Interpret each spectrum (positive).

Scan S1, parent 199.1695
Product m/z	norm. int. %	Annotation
199.169	100	C12H23O2+ precursor
158.154	23
145.146	3
141.127	48	C9H17O+ (loss of C3H6O)
123.117	19	C9H15+ (loss of C3H8O2)
121.101	5	C9H13+ (loss of C3H10O2)
115.153	3
111.117	30	C8H15+ (loss of C4H8O2)
102.117	3
95.086	4	C7H11+ (loss of C5H12O2)
81.070	41	C6H9+ (loss of C6H14O2)
ID: Ion C12H23O2+, likely [M+H]+ of C12H22O2; structure open. Retention time: 11.5 min.
Candidates for C12H22O2 [M+H]+, with the chance of each: 0.14 2,6-Dimethyl-5-heptenal propyleneglycol acetal, CC(C)=CCCC(C)C1OCC(C)O1 | 0.06 Allyl nonanoate, C=CCOC(=O)CCCCCCCC | 0.80 none of these

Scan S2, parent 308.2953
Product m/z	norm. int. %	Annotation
308.294	45	C20H38NO+ precursor
291.268	75	C20H35O+ (loss of NH3)
273.258	62	C20H33+ (loss of H2O + NH3)
207.211	15	C15H27+ (loss of C5H11NO)
191.180	14	C14H23+ (loss of C6H15NO)
175.148	19
161.133	23	C12H17+ (loss of C8H21NO)
151.148	12	C11H19+ (loss of C9H19NO)
149.133	18	C11H17+ (loss of C9H21NO)
147.117	30	C11H15+ (loss of C9H23NO)
137.132	16	C10H17+ (loss of C10H21NO)
135.117	30	C10H15+ (loss of C10H23NO)
133.101	32	C10H13+ (loss of C10H25NO)
123.117	32	C9H15+ (loss of C11H23NO)
121.101	32	C9H13+ (loss of C11H25NO)
119.086	24	C9H11+ (loss of C11H27NO)
114.091	19	C6H12NO+ (loss of C14H26)
111.117	15	C8H15+ (loss of C12H23NO)
111.081	13	C7H11O+ (loss of C13H27N)
109.101	57	C8H13+ (loss of C12H25NO)
107.086	22	C8H11+
105.070	16	C8H9+
100.076	17	C5H10NO+
97.101	40	C7H13+
95.086	100	C7H11+
93.070	17	C7H9+
83.086	48	C6H11+
81.070	88	C6H9+
ID: Tentatively the lipid FA 20:2 amide (C20H37NO, [M+H]+). Retention time: 11.7 min.

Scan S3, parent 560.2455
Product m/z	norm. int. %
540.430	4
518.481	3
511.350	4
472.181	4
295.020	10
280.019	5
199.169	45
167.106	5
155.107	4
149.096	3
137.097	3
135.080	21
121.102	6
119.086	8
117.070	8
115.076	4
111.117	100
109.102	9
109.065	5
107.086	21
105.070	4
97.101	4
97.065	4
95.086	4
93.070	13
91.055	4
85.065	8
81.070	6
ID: Candidate ion formulas, none certain: C24H38N3O12+ 0.78. If right, neutral C24H37N3O12, [M+H]+. Under C24H38N3O12+: fragment formulas: 472.181 C21H30NO11+, 295.020 C11H7N2O8+, 280.019 C10H6N3O7+, 199.169 C12H23O2+, 167.106 C10H15O2+, 135.080 C9H11O+, 121.102 C9H13+, 119.086 C9H11+, 117.070 C9H9+, 111.117 C8H15+, 109.102 C8H13+, 109.065 C7H9O+, 107.086 C8H11+, 105.070 C8H9+, 97.065 C6H9O+, 95.086 C7H11+, 93.070 C7H9+, 85.065 C5H9O+, 81.070 C6H9+. Retention time: 11.6 min.

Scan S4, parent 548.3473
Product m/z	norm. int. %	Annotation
468.390	8
451.363	65	C24H51O7+ (loss of H3NO3S)
301.274	5	C18H37O3+
283.175	14	C12H27O7+
279.074	3
257.247	12	C16H33O2+
177.112	17	C8H17O4+
159.117	2
149.060	4	C9H9O2+
133.086	50	C6H13O3+
121.101	2
119.085	3
117.091	2
111.117	7	C8H15+
109.101	3
107.049	6	C7H7O+
99.117	3
97.101	4	C7H13+
95.086	2
93.070	2
89.060	100	C4H9O2+
87.044	3
85.101	18	C6H13+
83.086	3
81.070	2
ID: [M+NH4]+ of C24H50O10S; a weak lead is CCCCCCCCCCCCOCCOCCOCCOCCOCCOCCOS(=O)(=O)O or something close to it. Class: Organic sulfuric acids and derivatives. Retention time: 11.6 min.
Candidates for C24H50O10S [M+NH4]+, with the chance of each: 0.69 CCCCCCCCCCCCOCCOCCOCCOCCOCCOCCOS(=O)(=O)O | 0.31 none of these

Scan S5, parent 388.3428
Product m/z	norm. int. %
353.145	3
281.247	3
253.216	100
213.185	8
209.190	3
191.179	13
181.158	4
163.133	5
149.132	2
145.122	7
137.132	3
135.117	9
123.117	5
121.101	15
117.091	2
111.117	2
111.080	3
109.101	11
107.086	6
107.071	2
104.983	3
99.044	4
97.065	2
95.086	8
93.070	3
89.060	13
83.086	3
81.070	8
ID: Best ion formula, uncertain: C22H46NO4+. Retention time: 11.7 min.

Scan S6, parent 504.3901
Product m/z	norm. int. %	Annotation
407.337	97	C22H47O6+ (loss of C5H7NO)
407.282	5
363.311	3
301.274	4	C18H37O3+
257.246	9
239.149	21	C10H23O6+
199.169	4
195.122	4
177.112	11
169.194	4
151.097	3
137.096	3
135.117	3
133.086	63
123.117	3
121.101	3
119.086	4	C9H11+
117.091	4	C6H13O2+
111.117	15	C8H15+
109.101	4
107.086	5	C8H11+
97.101	7	C7H13+
95.086	7	C7H11+
89.060	100
87.045	3
85.101	17	C6H13+
83.086	6	C6H11+
81.070	7	C6H9+
ID: Best ion formula, uncertain: C27H54NO7+. This ion alone may not settle the call. Retention time: 11.6 min.

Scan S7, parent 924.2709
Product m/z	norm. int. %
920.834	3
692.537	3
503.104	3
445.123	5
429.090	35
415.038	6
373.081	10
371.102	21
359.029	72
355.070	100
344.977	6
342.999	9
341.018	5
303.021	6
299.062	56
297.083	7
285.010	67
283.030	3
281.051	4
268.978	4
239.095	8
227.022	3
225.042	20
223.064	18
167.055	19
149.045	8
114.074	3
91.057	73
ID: Reads as siloxane background ion. Retention time: 11.5 min.

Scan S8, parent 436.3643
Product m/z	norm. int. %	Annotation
257.189	6
223.117	6	C9H19O6+
219.175	6	C15H23O+
219.139	5	C14H19O2+
203.165	15	C11H23O3+
199.170	15	C12H23O2+
191.164	9	C10H23O3+
189.149	9	C10H21O3+
173.154	26	C10H21O2+
149.117	9	C7H17O3+
141.128	11	C9H17O+
131.107	100	C7H15O2+
129.128	10	C8H17O+
123.117	7	C9H15+
121.101	5	C9H13+
117.091	8	C6H13O2+
117.055	19	C5H9O3+
115.112	85	C7H15O+
111.117	92	C8H15+
109.101	10	C8H13+
99.081	6	C6H11O+
97.101	7	C7H13+
95.085	5	C7H11+
89.060	8
87.044	6	C4H7O2+
83.086	7	C6H11+
81.070	5	C6H9+
75.044	6	C3H7O2+
ID: Ion C23H50NO6+, likely [M+NH4]+ of C23H46O6; structure open. A better scan would help confirm this. Retention time: 11.5 min.

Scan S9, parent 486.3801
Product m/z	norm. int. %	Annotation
315.219	6
253.180	100	C15H25O3+
197.118	11	C11H17O3+
191.143	6	C13H19O+
179.107	14	C11H15O2+
163.112	6	C11H15O+
161.133	6	C12H17+
153.128	7	C10H17O+
151.113	8	C10H15O+
149.133	10	C11H17+
145.103	6
141.055	10	C7H9O3+
137.096	8	C9H13O+
135.117	13	C10H15+
133.101	12	C10H13+
123.117	9	C9H15+
123.081	8	C8H11O+
121.101	7	C9H13+
119.086	15	C9H11+
113.060	8	C6H9O2+
111.117	22	C8H15+
109.101	21	C8H13+
107.086	11	C8H11+
99.081	7	C6H11O+
95.086	12	C7H11+
93.070	8	C7H9+
83.086	7	C6H11+
81.070	21	C6H9+
ID: Ion C27H52NO6+, likely [M+NH4]+ of C27H48O6; structure open. Retention time: 11.5 min.

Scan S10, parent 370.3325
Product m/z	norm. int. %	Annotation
325.330	5
191.179	13	C14H23+ (loss of C8H21NO3)
163.133	11	C8H19O3+
149.133	13	C11H17+
135.117	100	C10H15+
133.101	2
123.117	2
121.101	25	C9H13+
119.086	9	C9H11+
109.101	3
107.086	24	C8H11+
107.070	3
105.070	3
97.101	2
95.086	2
93.070	10	C7H9+
91.054	3
89.060	3
83.086	14	C6H11+
79.055	2
ID: Best ion formula, uncertain: C22H44NO3+. Retention time: 11.7 min.

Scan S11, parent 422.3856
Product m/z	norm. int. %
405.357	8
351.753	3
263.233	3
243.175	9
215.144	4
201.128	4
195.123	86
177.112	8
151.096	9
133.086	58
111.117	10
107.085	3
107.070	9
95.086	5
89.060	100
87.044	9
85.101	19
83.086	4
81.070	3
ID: Fragments with one fitting formula: 151.096 C6H15O4+, 133.086 C6H13O3+, 111.117 C8H15+, 107.070 C4H11O3+, 89.060 C4H9O2+, 87.044 C4H7O2+, 85.101 C6H13+. Often a marker: 133.086 (polyethylene glycol unit), 89.060 (polyethylene glycol unit); isomers are possible. Retention time: 11.6 min.

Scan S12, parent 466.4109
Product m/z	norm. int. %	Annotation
466.408	4	C25H56NO6+ precursor
449.384	24	C25H53O6+ (loss of NH3)
335.294	2
299.293	3
239.149	26	C10H23O6+
233.154	2
225.185	7	C14H25O2+
195.123	3
177.112	12
151.097	3
133.086	55
111.117	20	C8H15+
109.101	2
107.070	3
97.101	5	C7H13+
95.086	2
91.054	7	C7H7+
89.060	100
87.044	3
85.101	20	C6H13+
83.086	5	C6H11+
ID: [M+NH4]+ of C25H52O6; a weak lead is CCCCCCCCCCCCCCCOCCOCCOCCOCCOCCO or something close to it. Class: Organooxygen compounds. Retention time: 11.6 min.
Candidates for C25H52O6 [M+NH4]+, with the chance of each: 0.52 CCCCCCCCCCCCCCCOCCOCCOCCOCCOCCO | 0.48 none of these

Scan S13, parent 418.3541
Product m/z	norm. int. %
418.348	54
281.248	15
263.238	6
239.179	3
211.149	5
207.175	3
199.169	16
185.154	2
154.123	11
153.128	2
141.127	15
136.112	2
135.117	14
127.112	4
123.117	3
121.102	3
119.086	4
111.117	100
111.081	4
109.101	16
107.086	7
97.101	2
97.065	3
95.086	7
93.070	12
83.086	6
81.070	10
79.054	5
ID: Fragments with one fitting formula: 154.123 C9H16NO+, 141.127 C9H17O+, 135.117 C10H15+, 111.117 C8H15+, 109.101 C8H13+, 107.086 C8H11+, 95.086 C7H11+, 93.070 C7H9+, 83.086 C6H11+, 81.070 C6H9+. Candidate ion formulas, none certain: C23H48NO5+ 0.34. Retention time: 11.7 min.

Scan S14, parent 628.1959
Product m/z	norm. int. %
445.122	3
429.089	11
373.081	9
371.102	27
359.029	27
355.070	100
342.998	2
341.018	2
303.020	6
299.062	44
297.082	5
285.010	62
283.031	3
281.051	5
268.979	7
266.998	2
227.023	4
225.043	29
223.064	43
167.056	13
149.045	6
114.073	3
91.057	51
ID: Reads as siloxane background ion. Retention time: 11.5 min.

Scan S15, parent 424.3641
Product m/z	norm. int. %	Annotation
407.337	30	C22H47O6+ (loss of NH3)
406.348	5
337.969	3
301.277	3
257.247	5
239.149	13	C10H23O6+ (loss of C12H27N)
209.154	3
199.069	3
198.097	2
195.123	3
191.144	5
177.112	12
135.115	3
133.086	43
123.116	3
117.091	3
111.117	9	C8H15+
109.101	6	C8H13+
107.085	4
107.070	4
97.101	5	C7H13+
95.086	4	C7H11+
93.070	4	C7H9+
89.060	100
85.101	17	C6H13+
ID: [M+NH4]+ of C22H46O6; probably Laureth-5, CCCCCCCCCCCCOCCOCCOCCOCCOCCO or a near isomer. Class: Organooxygen compounds. Retention time: 11.5 min.
Candidates for C22H46O6 [M+NH4]+, with the chance of each: 0.80 Laureth-5, CCCCCCCCCCCCOCCOCCOCCOCCOCCO | 0.20 none of these

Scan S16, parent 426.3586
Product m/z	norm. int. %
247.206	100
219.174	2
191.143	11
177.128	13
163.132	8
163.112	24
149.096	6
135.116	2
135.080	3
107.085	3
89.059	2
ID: The ion is C25H48NO4+. A better scan would help confirm this. Some main peaks are unassigned, so the spectrum may be mixed. Retention time: 11.6 min.

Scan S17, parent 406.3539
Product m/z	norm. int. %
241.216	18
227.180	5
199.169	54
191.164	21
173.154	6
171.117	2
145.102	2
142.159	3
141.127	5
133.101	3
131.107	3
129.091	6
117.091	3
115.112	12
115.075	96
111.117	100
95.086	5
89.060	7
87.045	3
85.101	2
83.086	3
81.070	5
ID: Fragments with one fitting formula: 173.154 C10H21O2+, 129.091 C7H13O2+, 115.112 C7H15O+, 115.075 C6H11O2+, 111.117 C8H15+, 95.086 C7H11+, 89.060 C4H9O2+. Candidate ion formulas, none certain: C22H48NO5+ 0.45. Retention time: 11.6 min.

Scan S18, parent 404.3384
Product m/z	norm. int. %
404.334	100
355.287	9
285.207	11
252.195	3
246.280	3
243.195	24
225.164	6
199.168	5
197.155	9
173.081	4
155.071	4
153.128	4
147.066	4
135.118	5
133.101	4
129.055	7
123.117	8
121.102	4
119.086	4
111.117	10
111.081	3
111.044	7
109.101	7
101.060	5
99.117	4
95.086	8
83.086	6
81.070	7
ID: Fragments with one fitting formula: 155.071 C8H11O3+, 133.101 C10H13+, 123.117 C9H15+, 119.086 C9H11+, 111.117 C8H15+, 111.081 C7H11O+, 111.044 C6H7O2+, 109.101 C8H13+, 101.060 C5H9O2+, 99.117 C7H15+, 95.086 C7H11+, 83.086 C6H11+, 81.070 C6H9+. Retention time: 11.5 min.

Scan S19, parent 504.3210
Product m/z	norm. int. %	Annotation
407.337	100	C22H47O6+ (loss of H3NO3S)
363.311	3
301.274	4	C18H37O3+
271.191	4
271.146	4
271.029	6
257.248	5	C16H33O2+
243.034	2
239.149	22	C10H23O6+
235.125	6
195.123	3
177.112	12	C8H17O4+
159.117	4
151.097	6	C6H15O4+
135.117	2
133.086	55	C6H13O3+
117.091	3
113.060	2
111.117	11	C8H15+
109.101	3
107.086	2
99.117	2
97.101	4
95.086	3
89.060	96	C4H9O2+
87.044	2
85.101	18	C6H13+
81.070	3
ID: [M+NH4]+ of C22H46O9S; probably C12-alkyl-5-ethoxy-sulfate, CCCCCCCCCCCCOCCOCCOCCOCCOCCOS(=O)(=O)O or a near isomer. Class: Organic sulfuric acids and derivatives. Retention time: 11.5 min.
Candidates for C22H46O9S [M+NH4]+, with the chance of each: 0.73 C12-alkyl-5-ethoxy-sulfate, CCCCCCCCCCCCOCCOCCOCCOCCOCCOS(=O)(=O)O | 0.27 none of these

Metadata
Source given for the study: environmental samples
Instrument: Q Exactive
Preparation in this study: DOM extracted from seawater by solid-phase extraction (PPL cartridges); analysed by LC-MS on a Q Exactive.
Sample metadata: setting: coral reef; method: Q Exactive LC-MS; extract: solid-phase extraction (PPL); material: coral reef seawater dissolved organic matter
Title: DOM - Curacao Coral Reef
Accession: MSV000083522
